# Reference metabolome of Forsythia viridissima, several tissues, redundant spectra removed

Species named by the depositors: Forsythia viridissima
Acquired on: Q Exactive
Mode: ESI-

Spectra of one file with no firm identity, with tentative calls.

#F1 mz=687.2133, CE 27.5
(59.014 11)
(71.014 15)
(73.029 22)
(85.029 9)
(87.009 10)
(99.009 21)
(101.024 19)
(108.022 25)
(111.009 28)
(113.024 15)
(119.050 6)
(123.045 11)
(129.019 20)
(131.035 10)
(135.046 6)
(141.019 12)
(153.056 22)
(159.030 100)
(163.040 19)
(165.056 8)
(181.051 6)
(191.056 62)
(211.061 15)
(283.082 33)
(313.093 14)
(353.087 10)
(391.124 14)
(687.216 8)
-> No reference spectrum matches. Tentative formulas, best first: C34H41O11P2- (score 0.27, explains 100%); C24H40N4O17P- (score 0.09, explains 100%). Small ions: 153.056 C8H9O3-, 141.019 C6H5O4-, 123.045 C7H7O2-, 113.024 C5H5O3-, 111.009 C5H3O3-, 101.024 C4H5O3-, 99.009 C4H3O3-, 87.009 C3H3O3-, 85.029 C4H5O2-, 73.029 C3H5O2-, 71.014 C3H3O2-, 59.014 C2H3O2-.

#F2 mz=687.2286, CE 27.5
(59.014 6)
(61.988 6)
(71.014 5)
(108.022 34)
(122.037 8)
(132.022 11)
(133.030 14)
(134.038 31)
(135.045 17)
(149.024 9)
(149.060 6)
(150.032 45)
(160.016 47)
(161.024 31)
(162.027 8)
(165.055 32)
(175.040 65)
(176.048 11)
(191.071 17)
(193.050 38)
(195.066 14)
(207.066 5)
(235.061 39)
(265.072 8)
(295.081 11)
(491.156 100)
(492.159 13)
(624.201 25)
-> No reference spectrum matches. Formula: undetermined. Small ions: 71.014 C3H3O2-, 59.014 C2H3O2-.

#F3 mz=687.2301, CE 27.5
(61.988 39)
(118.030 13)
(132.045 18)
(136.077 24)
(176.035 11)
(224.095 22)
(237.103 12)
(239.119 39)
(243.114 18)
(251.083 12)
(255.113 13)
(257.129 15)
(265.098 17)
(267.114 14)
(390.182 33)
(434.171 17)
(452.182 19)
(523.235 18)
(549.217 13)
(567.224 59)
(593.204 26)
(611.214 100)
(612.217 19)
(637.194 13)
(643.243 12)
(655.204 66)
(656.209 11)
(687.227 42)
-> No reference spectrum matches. Formula: undetermined. Losses from the precursor: CH4O to 655.204. Small ions: 136.077 C8H10NO-, 132.045 C8H6NO-, 118.030 C7H4NO-.

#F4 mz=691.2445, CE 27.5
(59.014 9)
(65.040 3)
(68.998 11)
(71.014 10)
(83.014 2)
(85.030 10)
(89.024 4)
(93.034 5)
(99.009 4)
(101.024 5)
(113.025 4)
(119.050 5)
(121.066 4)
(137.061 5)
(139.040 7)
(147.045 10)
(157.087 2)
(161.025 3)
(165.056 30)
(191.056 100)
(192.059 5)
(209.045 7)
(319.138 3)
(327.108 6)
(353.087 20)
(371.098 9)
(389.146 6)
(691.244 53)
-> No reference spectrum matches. Formula: undetermined. Small ions: 139.040 C7H7O3-, 101.024 C4H5O3-, 93.034 C6H5O-, 85.030 C4H5O2-, 71.014 C3H3O2-, 59.014 C2H3O2-.

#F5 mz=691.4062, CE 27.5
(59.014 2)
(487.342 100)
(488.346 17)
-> Tentatively CC(=O)OCC1OC(OC(=O)C23CCC(C)C(C)(O)C2C2=CCC4C5(C)CC(O)C(O)C(C)(C)C5CCC4(C)C2(C)CC3)C(O)C(O)C1O or a related isomer (C38H60O11, [M-H]-). Likely class: Prenol lipids. (p = 0.50).
Chance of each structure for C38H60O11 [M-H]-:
CC(=O)OCC1OC(OC(=O)C23CCC(C)C(C)(O)C2C2=CCC4C5(C)CC(O)C(O)C(C)(C)C5CCC4(C)C2(C)CC3)C(O)C(O)C1O 0.29
not listed 0.71
Peak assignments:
487.342: C30H47O5-

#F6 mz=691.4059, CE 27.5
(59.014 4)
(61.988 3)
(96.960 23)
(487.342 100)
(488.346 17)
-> C38H59O11-; most likely C38H60O11 as [M-H]-. No structure assigned.

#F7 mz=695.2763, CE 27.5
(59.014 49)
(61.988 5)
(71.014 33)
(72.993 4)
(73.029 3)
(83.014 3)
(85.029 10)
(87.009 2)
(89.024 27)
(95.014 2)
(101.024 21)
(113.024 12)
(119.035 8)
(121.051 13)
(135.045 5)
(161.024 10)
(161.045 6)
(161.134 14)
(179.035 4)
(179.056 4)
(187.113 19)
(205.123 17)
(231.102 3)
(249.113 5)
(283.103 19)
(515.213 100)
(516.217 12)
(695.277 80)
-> C30H47O18-; most likely C30H48O18 as [M-H]-. No structure assigned. (p = 0.78).
Peak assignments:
695.277: C30H47O18- (precursor)
249.113: C14H17O4-
205.123: C13H17O2-
187.113: C13H15O-
179.056: C6H11O6-
161.134: C12H17-
161.024: C9H5O3-
135.045: C8H7O2-
121.051: C4H9O4-
119.035: C4H7O4-
113.024: C5H5O3-
101.024: C4H5O3-
89.024: C3H5O3-
85.029: C4H5O2-
71.014: C3H3O2-
59.014: C2H3O2-

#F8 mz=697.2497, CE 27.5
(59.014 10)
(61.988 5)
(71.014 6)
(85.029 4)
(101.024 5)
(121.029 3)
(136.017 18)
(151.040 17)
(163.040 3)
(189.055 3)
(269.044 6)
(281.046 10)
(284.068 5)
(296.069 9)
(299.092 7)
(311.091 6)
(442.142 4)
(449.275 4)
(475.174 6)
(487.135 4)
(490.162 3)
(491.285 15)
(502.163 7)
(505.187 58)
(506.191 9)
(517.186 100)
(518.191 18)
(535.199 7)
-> C36H41O14-; most likely C36H42O14 as [M-H]-. No structure assigned.

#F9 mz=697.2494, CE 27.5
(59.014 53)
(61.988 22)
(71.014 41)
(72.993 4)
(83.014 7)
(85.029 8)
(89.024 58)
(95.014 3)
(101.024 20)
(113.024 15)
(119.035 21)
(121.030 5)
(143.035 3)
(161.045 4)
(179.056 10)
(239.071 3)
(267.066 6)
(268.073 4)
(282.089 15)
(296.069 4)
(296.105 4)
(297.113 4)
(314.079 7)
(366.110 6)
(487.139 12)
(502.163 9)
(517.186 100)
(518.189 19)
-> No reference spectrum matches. Formula: undetermined. Losses from the precursor: C6H12O6 to 517.186. Small ions: 119.035 C4H7O4-, 113.024 C5H5O3-, 101.024 C4H5O3-, 89.024 C3H5O3-, 85.029 C4H5O2-, 83.014 C4H3O2-, 71.014 C3H3O2-, 59.014 C2H3O2-.

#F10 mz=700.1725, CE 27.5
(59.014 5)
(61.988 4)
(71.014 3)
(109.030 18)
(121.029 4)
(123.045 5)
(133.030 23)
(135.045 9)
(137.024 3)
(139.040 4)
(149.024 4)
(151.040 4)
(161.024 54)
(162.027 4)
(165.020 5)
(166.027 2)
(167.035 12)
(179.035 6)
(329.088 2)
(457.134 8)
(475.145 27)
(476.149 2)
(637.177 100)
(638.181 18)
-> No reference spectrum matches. Formula: undetermined. Small ions: 109.030 C6H5O2-, 59.014 C2H3O2-.

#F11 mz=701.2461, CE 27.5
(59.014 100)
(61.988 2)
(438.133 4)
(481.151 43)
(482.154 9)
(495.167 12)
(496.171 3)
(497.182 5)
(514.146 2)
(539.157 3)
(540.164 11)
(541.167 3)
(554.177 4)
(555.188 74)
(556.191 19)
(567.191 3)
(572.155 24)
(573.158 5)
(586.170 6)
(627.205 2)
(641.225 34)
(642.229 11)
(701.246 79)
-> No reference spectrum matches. Formula: undetermined. Losses from the precursor: C2H4O2 to 641.225, C6H10O4 to 555.188. Small ions: 59.014 C2H3O2-.

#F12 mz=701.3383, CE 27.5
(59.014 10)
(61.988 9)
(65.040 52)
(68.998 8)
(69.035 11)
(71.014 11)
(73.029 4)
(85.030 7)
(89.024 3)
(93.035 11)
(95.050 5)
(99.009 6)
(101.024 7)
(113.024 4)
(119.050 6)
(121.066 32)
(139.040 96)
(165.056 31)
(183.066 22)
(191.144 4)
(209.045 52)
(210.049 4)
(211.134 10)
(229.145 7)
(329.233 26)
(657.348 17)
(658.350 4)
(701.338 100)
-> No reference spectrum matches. Formula: undetermined. Small ions: 139.040 C7H7O3-, 121.066 C8H9O-, 119.050 C8H7O-, 101.024 C4H5O3-, 99.009 C4H3O3-, 95.050 C6H7O-, 93.035 C6H5O-, 85.030 C4H5O2-, 71.014 C3H3O2-, 69.035 C4H5O-, 65.040 C5H5-, 59.014 C2H3O2-.

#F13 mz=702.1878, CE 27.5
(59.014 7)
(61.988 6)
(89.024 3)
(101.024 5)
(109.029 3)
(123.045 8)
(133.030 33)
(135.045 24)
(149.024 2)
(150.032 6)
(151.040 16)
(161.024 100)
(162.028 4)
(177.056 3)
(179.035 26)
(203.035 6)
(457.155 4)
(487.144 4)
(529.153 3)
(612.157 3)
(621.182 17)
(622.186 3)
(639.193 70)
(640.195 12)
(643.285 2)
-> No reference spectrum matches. Formula: undetermined. Small ions: 151.040 C8H7O3-, 123.045 C7H7O2-, 59.014 C2H3O2-.

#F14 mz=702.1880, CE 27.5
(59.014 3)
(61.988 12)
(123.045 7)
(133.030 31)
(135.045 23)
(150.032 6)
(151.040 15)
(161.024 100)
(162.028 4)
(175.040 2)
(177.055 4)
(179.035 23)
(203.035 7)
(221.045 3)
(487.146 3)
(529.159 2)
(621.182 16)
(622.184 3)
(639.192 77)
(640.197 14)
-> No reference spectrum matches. Formula: undetermined. Small ions: 151.040 C8H7O3-, 123.045 C7H7O2-.

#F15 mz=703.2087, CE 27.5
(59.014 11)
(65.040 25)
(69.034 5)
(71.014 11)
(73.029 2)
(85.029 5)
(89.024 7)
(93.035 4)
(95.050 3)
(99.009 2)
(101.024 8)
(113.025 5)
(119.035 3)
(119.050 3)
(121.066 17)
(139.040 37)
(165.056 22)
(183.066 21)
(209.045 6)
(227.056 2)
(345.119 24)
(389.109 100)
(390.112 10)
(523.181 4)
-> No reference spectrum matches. Formula: undetermined. Small ions: 139.040 C7H7O3-, 121.066 C8H9O-, 101.024 C4H5O3-, 89.024 C3H5O3-, 71.014 C3H3O2-, 69.034 C4H5O-, 65.040 C5H5-, 59.014 C2H3O2-.
